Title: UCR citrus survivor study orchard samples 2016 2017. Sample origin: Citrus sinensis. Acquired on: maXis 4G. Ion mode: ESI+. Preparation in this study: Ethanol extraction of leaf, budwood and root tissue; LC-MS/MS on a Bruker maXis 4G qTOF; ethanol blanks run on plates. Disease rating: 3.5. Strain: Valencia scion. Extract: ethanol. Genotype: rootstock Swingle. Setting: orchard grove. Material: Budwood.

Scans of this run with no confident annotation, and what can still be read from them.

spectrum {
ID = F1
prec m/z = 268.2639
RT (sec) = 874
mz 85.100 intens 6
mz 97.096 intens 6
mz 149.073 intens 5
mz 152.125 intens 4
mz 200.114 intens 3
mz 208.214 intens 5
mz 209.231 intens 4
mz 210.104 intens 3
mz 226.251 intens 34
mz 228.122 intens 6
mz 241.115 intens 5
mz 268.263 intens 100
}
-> Tentative composition C17H34NO+. Estimated probability 0.62.
Annotated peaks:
268.263 = C17H34NO+ (precursor)
226.251 = C15H32N+ (C2H2O lost)
85.100 = C6H13+

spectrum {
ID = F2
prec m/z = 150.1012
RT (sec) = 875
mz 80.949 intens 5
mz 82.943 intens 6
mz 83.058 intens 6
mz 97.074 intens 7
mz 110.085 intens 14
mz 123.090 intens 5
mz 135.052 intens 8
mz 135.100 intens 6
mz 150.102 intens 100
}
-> Tentative composition C8H12N3+. A better scan would help confirm this.

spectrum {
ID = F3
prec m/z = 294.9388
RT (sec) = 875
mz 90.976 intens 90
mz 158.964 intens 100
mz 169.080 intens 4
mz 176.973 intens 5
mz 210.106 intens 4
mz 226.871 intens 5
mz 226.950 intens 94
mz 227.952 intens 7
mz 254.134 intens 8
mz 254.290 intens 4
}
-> Reads as salt cluster ion (C4O4F6Na3+). Estimated probability 0.97.

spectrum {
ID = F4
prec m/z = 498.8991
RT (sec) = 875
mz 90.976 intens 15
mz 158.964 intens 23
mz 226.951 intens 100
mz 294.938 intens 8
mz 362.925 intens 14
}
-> Likely inorganic or metal-containing ion. Estimated probability 0.80.

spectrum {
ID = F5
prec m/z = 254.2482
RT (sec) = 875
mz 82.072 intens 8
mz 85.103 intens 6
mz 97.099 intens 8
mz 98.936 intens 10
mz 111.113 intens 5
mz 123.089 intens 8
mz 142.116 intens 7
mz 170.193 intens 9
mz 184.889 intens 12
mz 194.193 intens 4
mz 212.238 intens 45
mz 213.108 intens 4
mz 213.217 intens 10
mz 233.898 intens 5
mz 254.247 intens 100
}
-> Tentative composition C16H32NO+.

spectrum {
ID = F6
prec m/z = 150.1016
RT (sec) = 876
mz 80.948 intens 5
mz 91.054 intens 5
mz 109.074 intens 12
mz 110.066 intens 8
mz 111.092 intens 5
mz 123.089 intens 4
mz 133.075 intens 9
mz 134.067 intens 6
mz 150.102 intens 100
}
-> Tentative composition C8H12N3+. A better scan would help confirm this.

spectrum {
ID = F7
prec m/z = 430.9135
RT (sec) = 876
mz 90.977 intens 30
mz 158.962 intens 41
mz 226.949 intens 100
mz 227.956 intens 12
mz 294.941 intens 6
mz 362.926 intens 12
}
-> Likely inorganic or metal-containing ion. Estimated probability 0.80.

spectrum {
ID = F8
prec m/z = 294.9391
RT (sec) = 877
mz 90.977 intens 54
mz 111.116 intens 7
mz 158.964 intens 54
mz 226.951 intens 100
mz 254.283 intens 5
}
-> Reads as salt cluster ion (C4O4F6Na3+). Estimated probability 0.97.

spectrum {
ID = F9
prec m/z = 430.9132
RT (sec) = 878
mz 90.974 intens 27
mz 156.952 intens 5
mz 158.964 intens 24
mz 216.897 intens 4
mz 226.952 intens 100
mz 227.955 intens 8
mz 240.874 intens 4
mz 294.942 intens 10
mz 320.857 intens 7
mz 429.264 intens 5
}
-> Likely inorganic or metal-containing ion. Estimated probability 0.80.

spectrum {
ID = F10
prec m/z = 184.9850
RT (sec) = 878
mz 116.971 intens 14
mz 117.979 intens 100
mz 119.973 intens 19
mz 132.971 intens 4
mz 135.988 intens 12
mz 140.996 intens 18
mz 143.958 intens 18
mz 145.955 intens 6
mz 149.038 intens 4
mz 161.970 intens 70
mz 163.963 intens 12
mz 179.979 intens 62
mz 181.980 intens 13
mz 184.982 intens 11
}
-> Likely inorganic or metal-containing ion. Estimated probability 0.80.

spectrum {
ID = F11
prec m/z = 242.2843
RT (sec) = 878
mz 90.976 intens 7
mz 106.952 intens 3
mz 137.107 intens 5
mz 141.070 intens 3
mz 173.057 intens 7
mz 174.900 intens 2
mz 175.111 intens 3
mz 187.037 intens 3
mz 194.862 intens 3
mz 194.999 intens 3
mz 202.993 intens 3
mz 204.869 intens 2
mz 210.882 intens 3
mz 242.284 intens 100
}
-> Tentative composition C16H36N+.

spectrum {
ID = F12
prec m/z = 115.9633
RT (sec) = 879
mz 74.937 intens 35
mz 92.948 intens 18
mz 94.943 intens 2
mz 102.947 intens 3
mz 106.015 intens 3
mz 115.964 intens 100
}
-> Likely inorganic or metal-containing ion. Estimated probability 0.80.

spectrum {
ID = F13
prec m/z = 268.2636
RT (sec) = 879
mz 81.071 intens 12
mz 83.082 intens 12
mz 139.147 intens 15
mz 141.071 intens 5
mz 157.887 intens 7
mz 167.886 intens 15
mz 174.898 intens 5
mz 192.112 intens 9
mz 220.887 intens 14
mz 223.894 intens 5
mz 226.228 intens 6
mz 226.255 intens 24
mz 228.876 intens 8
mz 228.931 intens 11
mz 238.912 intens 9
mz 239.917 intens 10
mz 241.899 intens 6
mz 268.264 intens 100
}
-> Tentative composition C17H34NO+. A better scan would help confirm this.

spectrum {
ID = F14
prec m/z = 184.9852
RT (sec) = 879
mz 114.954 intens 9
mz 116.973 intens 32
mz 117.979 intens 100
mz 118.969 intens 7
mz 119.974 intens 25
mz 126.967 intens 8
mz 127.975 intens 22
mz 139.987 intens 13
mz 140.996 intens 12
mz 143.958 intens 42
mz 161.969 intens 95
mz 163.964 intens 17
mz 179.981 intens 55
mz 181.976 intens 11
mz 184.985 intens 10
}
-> Likely inorganic or metal-containing ion. Estimated probability 0.80.

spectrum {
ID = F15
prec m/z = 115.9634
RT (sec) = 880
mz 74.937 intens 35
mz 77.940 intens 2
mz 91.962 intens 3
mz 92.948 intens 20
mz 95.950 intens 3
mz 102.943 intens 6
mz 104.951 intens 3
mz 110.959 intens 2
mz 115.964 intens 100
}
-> Likely inorganic or metal-containing ion. A better scan would help confirm this. Estimated probability 0.78.

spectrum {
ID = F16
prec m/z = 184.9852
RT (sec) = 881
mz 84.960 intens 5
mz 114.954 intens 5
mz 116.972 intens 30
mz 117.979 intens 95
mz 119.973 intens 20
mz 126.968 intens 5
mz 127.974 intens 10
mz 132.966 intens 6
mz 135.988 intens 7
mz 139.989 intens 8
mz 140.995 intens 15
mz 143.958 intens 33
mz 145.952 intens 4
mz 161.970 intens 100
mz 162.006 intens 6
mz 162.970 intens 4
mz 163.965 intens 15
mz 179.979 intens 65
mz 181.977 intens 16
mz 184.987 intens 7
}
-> Likely inorganic or metal-containing ion. Estimated probability 0.80.

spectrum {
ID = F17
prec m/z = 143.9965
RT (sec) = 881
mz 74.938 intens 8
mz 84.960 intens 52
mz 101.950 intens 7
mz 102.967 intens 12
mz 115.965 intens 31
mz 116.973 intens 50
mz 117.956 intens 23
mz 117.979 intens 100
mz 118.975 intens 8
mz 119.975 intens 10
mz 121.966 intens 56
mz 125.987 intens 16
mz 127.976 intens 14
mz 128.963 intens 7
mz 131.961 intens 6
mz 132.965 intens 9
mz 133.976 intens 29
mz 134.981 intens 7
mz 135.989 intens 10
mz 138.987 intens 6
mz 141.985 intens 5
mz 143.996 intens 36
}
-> Likely inorganic or metal-containing ion. Estimated probability 0.80.

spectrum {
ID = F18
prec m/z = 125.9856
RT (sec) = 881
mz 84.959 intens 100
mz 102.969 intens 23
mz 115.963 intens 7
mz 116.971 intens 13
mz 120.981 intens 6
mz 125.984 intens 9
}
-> Likely inorganic or metal-containing ion. Estimated probability 0.80.

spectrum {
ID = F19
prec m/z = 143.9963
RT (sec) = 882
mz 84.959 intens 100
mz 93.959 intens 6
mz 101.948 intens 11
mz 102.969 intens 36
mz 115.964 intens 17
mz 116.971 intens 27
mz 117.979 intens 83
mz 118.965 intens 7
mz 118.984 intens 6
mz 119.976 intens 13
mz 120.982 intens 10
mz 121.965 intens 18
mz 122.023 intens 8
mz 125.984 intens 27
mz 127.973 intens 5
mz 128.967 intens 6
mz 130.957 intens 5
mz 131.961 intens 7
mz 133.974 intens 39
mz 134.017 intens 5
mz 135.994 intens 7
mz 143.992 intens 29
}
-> Likely inorganic or metal-containing ion. Estimated probability 0.80.

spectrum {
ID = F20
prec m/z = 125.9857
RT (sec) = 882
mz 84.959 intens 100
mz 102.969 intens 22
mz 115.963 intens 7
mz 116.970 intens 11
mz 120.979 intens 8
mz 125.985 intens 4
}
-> Likely inorganic or metal-containing ion. Estimated probability 0.80.

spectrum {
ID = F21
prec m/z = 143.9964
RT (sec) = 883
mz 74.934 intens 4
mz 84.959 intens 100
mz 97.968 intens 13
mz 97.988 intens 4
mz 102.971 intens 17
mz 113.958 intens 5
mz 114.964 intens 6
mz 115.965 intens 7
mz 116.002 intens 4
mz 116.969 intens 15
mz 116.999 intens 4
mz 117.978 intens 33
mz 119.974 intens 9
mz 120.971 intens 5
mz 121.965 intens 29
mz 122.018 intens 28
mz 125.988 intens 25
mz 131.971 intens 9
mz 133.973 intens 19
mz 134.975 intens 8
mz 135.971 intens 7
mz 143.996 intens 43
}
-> Likely inorganic or metal-containing ion. Estimated probability 0.80.

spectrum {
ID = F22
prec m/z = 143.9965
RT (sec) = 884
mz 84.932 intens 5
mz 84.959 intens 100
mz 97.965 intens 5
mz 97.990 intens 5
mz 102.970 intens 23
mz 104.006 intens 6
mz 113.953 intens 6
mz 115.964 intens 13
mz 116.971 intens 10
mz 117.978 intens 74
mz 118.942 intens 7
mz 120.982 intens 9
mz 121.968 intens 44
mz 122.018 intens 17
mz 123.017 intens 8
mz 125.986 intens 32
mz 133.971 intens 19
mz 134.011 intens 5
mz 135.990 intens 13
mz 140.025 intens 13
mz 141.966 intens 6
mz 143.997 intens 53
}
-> Likely inorganic or metal-containing ion. Estimated probability 0.80.
